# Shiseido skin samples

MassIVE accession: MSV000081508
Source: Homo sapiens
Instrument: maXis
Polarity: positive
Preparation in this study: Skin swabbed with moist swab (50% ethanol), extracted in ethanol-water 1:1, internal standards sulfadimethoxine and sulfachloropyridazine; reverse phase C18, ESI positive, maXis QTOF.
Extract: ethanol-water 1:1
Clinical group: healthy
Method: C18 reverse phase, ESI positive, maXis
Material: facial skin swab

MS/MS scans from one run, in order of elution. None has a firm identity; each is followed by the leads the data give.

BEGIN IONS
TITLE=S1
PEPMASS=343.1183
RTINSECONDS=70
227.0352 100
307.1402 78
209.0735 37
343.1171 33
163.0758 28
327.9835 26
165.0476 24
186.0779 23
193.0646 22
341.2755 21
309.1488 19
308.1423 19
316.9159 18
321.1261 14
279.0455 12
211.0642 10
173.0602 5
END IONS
Neutral losses: HCl to 307.1402. No formula scored well. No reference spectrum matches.

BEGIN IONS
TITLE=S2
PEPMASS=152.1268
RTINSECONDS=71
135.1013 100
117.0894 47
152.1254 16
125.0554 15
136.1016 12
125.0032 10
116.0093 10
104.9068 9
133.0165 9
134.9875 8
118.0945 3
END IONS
Ion C6H18NO3+, likely [M+NH4]+ of C6H14O3; structure open. (p = 0.79).
Possible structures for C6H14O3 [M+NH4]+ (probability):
- 1,1'-oxydi-2-propanol, CC(O)COCC(C)O 17%
- poly(propylene glycol) macromolecule, CC(O)COC(C)CO 12%
- 3-(3-hydroxypropoxy)propan-1-ol, OCCCOCCCO 7%
- other 64%
Annotated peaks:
- 117.0894 C6H13O2+ loss of H2O + NH3
- 135.1013 C6H15O3+ loss of NH3

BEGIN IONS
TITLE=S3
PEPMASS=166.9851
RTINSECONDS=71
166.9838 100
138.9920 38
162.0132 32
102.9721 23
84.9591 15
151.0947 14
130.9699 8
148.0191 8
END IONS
Likely inorganic or metal-containing ion. A better scan would help confirm this. (p = 0.59)

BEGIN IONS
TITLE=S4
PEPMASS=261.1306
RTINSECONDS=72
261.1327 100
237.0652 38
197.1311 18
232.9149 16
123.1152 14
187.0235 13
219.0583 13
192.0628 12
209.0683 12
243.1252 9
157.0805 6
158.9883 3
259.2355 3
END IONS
Best ion formula, uncertain: C10H22NaO6+. Another ion of the same compound would help confirm this.

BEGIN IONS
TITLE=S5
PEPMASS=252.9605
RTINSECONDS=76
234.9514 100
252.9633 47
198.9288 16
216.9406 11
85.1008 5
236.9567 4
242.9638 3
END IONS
Likely inorganic or metal-containing ion. (p = 0.80)

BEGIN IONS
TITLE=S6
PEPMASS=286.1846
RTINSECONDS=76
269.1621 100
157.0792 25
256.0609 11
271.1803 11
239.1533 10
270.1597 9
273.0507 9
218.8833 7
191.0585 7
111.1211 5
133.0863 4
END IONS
Ion C11H28NO7+, likely [M+NH4]+ of C11H24O7; structure open. A better scan would help confirm this. (p = 0.90).
Possible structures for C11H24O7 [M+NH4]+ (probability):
- 1,3-bis[2-(2-hydroxyethoxy)ethoxy]propan-2-ol, OCCOCCOCC(O)COCCOCCO 22%
- OCCOCC(CO)(COCCO)COCCO 8%
- COCC(O)COCC(O)COCC(O)COC 4%
- COCC(CO)(CO)COCC(CO)(CO)CO 3%
- OCCOCCOCCOCC(CO)(CO)CO 3%
- other 60%
Annotated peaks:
- 133.0863 C6H13O3+
- 269.1621 C11H25O7+ loss of NH3

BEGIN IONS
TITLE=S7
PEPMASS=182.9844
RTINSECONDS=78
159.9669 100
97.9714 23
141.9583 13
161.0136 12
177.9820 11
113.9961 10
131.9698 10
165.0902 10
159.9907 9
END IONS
Likely inorganic or metal-containing ion. (p = 0.80)

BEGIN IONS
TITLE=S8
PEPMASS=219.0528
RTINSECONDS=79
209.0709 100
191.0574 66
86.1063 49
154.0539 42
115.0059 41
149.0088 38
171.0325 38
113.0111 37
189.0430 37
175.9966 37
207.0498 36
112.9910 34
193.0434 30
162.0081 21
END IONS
Likely calcium adduct ion: CaC7H15O5+. A better scan would help confirm this. (p = 0.94)

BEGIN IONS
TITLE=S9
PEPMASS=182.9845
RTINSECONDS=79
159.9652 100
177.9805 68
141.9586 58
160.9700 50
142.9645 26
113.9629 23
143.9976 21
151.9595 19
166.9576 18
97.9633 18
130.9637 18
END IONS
Likely inorganic or metal-containing ion. (p = 0.80)

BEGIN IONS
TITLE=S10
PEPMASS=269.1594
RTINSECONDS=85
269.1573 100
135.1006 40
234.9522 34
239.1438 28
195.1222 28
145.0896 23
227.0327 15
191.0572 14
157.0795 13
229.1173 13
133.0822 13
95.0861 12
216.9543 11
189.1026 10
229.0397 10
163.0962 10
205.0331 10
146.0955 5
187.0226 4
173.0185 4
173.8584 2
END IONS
Ion formula C11H25O7+; adduct and structure open. A better scan would help confirm this. Much of the strong signal is not assigned to this ion.

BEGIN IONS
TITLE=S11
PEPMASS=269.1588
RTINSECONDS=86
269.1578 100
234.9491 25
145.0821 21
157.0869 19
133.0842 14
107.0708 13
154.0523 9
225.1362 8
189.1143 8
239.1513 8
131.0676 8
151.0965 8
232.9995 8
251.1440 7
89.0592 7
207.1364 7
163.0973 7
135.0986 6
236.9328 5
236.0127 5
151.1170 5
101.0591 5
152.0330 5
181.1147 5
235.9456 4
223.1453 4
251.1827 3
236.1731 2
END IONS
Ion formula C11H25O7+; adduct and structure open. A better scan would help confirm this.

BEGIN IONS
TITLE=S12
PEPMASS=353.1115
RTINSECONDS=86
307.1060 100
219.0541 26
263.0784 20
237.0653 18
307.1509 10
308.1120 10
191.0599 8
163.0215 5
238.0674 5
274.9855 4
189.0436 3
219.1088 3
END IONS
Best ion formula, uncertain: C19H17N2O5+. A better scan would help confirm this. (p = 0.74).
Annotated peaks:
- 191.0599 C13H7N2+
- 237.0653 C14H9N2O2+
- 307.1060 C18H15N2O3+ loss of CH2O2

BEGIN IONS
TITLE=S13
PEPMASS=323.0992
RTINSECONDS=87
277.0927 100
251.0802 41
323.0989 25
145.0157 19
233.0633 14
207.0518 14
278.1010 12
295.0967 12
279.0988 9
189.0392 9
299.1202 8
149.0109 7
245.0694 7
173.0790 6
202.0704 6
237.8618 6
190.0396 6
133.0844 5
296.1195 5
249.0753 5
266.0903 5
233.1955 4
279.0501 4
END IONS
Best ion formula, uncertain: C18H15N2O4+. A better scan would help confirm this.

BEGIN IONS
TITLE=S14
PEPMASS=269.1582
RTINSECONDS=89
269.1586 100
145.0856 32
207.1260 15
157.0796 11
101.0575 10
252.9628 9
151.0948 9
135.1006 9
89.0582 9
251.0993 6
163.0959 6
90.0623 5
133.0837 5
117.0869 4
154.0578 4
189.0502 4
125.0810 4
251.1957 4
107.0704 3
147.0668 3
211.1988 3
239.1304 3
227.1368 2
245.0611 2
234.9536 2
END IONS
Best ion formula, uncertain: C11H25O7+. A better scan would help confirm this.

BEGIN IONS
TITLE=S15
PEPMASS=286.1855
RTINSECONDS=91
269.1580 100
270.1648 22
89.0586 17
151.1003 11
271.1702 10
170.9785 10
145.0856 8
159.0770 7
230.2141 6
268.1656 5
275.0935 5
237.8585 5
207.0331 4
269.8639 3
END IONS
Ion C11H28NO7+, likely [M+NH4]+ of C11H24O7; structure open. A better scan would help confirm this. (p = 0.92).
Possible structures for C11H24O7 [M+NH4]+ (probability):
- 2-[2-[2,3-bis(2-hydroxyethoxy)propoxy]ethoxy]ethanol, OCCOCCOCC(COCCO)OCCO 12%
- 1,3-bis[2-(2-hydroxyethoxy)ethoxy]propan-2-ol, OCCOCCOCC(O)COCCOCCO 12%
- OCCOCC(CO)(COCCO)COCCO 6%
- COCC(CO)(CO)COCC(CO)(CO)CO 6%
- other 64%
Annotated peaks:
- 89.0586 C4H9O2+
- 145.0856 C7H13O3+
- 269.1580 C11H25O7+ loss of NH3
